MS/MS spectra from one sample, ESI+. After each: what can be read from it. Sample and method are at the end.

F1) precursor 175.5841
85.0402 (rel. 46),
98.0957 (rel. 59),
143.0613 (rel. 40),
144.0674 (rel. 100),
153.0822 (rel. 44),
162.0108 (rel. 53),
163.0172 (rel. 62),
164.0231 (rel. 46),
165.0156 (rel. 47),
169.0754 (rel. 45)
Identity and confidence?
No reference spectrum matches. Formula: undetermined. RT 155 s.

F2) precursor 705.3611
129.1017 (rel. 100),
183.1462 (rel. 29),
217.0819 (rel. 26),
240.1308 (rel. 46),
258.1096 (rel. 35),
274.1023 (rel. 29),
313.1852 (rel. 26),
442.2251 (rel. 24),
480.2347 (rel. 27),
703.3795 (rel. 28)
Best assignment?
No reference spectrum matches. Formula: undetermined. RT 174 s.

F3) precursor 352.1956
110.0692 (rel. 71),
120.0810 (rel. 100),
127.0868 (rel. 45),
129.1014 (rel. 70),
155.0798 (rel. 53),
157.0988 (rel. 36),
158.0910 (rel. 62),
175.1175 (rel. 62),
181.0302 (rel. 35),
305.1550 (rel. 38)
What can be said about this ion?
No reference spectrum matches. Formula: undetermined. RT 175 s.

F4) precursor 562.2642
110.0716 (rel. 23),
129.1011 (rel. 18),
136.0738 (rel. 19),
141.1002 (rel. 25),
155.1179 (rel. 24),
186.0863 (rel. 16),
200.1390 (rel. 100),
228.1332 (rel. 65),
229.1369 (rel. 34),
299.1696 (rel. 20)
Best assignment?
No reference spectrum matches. Formula: undetermined. RT 177 s.

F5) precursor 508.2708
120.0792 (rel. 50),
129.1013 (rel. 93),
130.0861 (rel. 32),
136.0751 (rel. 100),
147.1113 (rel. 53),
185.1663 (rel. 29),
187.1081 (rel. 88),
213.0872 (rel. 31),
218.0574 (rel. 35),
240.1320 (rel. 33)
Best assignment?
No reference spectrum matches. Formula: undetermined. Fragments with one fitting formula: 147.1113 C6H15N2O2+. RT 222 s.

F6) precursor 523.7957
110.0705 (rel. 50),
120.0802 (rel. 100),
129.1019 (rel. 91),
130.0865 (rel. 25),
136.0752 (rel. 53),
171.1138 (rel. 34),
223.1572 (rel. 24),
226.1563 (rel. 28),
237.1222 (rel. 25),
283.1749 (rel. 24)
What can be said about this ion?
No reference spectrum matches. Formula: undetermined. RT 228 s.

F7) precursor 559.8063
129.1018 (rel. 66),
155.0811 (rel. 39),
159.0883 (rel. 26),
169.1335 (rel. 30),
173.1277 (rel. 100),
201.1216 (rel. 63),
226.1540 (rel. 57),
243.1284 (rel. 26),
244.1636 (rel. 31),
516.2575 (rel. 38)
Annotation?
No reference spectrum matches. Formula: undetermined. RT 230 s.

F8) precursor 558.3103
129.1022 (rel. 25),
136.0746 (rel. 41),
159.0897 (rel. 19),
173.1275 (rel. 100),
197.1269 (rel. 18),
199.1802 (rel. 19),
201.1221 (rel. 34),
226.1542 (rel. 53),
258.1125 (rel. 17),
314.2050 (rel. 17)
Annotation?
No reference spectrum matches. Formula: undetermined. RT 231 s.

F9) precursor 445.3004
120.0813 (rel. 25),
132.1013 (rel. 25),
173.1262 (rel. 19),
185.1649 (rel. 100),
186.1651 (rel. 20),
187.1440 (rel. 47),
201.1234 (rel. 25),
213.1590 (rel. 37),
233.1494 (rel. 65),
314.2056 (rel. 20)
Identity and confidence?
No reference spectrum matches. Formula candidates: C21H41N4O6+ (91% of fragment height). RT 237 s.

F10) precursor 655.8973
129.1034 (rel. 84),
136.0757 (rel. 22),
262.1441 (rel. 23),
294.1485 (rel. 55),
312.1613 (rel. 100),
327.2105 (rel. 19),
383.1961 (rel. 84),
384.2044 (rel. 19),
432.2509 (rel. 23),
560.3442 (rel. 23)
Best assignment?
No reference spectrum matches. Formula: undetermined. RT 260 s.

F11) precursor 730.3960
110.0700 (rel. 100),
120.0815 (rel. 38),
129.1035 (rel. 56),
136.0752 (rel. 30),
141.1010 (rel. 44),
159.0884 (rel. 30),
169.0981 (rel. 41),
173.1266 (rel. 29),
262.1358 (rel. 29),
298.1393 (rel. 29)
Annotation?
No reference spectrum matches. Formula: undetermined. RT 269 s.

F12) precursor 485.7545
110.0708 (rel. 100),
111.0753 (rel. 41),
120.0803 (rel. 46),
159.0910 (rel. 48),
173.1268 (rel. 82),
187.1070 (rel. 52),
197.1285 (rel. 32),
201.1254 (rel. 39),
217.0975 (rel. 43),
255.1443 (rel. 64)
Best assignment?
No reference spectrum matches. Formula: undetermined. RT 277 s.

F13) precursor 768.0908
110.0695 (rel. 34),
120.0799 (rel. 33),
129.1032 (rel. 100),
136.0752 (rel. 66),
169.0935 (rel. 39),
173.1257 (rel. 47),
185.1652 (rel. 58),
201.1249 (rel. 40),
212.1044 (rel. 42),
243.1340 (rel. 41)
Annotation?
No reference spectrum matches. Formula: undetermined. RT 285 s.

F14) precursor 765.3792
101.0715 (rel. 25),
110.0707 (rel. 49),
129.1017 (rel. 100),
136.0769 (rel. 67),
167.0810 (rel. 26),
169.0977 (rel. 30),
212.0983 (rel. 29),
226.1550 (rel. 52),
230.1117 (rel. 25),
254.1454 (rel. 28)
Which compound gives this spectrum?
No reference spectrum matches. Formula: undetermined. Fragments with one fitting formula: 101.0715 C4H9N2O+. RT 285 s.

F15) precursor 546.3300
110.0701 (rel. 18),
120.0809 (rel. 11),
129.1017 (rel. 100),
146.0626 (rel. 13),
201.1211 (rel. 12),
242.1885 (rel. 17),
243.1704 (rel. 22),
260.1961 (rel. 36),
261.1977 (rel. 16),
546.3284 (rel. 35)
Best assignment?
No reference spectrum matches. Formula: undetermined. RT 289 s.

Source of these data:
Organism or sample type: Homo sapiens
Mass spectrometer: maXis
Material: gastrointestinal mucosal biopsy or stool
Method: aqueous extract, maXis
Data set: Human dataset
Repository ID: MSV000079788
